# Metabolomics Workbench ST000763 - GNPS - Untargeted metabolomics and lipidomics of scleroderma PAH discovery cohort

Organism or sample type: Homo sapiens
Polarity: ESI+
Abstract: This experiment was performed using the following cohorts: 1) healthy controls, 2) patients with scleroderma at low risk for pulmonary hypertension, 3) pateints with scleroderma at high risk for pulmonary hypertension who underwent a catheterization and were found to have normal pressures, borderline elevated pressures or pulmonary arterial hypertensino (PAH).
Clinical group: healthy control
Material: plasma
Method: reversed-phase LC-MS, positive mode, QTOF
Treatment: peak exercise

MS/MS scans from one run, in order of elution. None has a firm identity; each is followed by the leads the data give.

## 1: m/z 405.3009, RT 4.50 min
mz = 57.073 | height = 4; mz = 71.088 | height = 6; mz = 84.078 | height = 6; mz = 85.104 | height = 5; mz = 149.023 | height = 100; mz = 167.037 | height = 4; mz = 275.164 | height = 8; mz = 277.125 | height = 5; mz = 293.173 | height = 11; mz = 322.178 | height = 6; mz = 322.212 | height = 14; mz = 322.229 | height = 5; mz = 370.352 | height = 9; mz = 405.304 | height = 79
Tentative formulas, best first: C25H41O4+ (score 0.39, explains 38%). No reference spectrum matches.

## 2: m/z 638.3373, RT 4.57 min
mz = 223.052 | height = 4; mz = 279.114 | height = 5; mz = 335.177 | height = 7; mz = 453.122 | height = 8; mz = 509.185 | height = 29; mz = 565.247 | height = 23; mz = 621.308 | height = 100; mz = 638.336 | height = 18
Ion formula probably C33H54NO7P2+.
Ranked candidates for C33H50O7P2 [M+NH4]+: CC(C)(C)c1ccc(OP2OCC3(CO2)COP(=O)(Oc2ccc(C(C)(C)C)cc2C(C)(C)C)OC3)c(C(C)(C)C)c1: 39% | not listed: 61%
Peaks: 223.052: C11H12O3P+ | 279.114: C15H20O3P+ | 453.122: C21H27O7P2+ | 509.185: C25H35O7P2+ | 565.247: C29H43O7P2+ loss of C4H11N | 621.308: C33H51O7P2+ loss of NH3 | 638.336: precursor

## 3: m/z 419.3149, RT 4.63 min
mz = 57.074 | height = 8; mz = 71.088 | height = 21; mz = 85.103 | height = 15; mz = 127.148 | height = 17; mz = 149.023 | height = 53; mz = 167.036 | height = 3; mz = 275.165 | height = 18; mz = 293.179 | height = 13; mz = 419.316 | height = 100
Ion formula C26H43O4+; adduct and structure open. This scan alone may not settle the call.
Ranked candidates for C26H42O4 [M+H]+: Diisononyl phthalate, CC(C)CCCCCCOC(=O)c1ccccc1C(=O)OCCCCCCC(C)C: 23% | bis(3,4,4-trimethylhexyl) benzene-1,2-dicarboxylate, CCC(C)(C)C(C)CCOC(=O)c1ccccc1C(=O)OCCC(C)C(C)(C)CC: 6% | bis(4,5-dimethylheptyl) benzene-1,2-dicarboxylate, CCC(C)C(C)CCCOC(=O)c1ccccc1C(=O)OCCCC(C)C(C)CC: 6% | not listed: 65%
Peaks: 127.148: C9H19+ | 149.023: C8H5O3+ | 275.165: C17H23O3+ | 419.316: precursor

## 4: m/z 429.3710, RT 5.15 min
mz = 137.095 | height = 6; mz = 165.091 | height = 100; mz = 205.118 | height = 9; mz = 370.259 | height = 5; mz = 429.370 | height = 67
Tentative formulas, best first: C29H49O2+ (score 0.40, explains 40%); C24H49N2O4+ (score 0.10, explains 50%). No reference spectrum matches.

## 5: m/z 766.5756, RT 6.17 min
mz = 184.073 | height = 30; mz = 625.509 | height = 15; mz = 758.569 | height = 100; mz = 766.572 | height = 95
Ion formula C44H81NO7P+; adduct and structure open.

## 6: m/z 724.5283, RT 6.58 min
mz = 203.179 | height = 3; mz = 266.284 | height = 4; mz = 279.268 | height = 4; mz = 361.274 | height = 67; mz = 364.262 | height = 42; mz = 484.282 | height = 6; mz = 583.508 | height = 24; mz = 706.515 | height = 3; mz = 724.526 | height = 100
Tentatively the lipid PE O-36:5 (C41H74NO7P, [M+H]+).
Peaks: 203.179: C15H23+ | 266.284: C18H36N+ | 279.268: C19H35O+ | 361.274: C23H37O3+ | 484.282: C25H43NO6P+ | 583.508: C39H67O3+ | 706.515: C41H73NO6P+ loss of H2O | 724.526: precursor

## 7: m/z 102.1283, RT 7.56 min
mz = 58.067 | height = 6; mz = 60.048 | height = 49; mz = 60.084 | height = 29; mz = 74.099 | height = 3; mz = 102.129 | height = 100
Ion formula probably C6H16N+.

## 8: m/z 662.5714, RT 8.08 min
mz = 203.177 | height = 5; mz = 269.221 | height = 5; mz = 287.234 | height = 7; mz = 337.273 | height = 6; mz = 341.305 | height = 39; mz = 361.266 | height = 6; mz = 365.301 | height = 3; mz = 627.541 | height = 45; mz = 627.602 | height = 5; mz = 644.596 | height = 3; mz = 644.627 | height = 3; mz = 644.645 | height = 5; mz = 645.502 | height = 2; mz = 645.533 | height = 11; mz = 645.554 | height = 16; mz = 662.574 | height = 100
Ion formula C41H76NO5+; adduct and structure open. This scan alone may not settle the call.
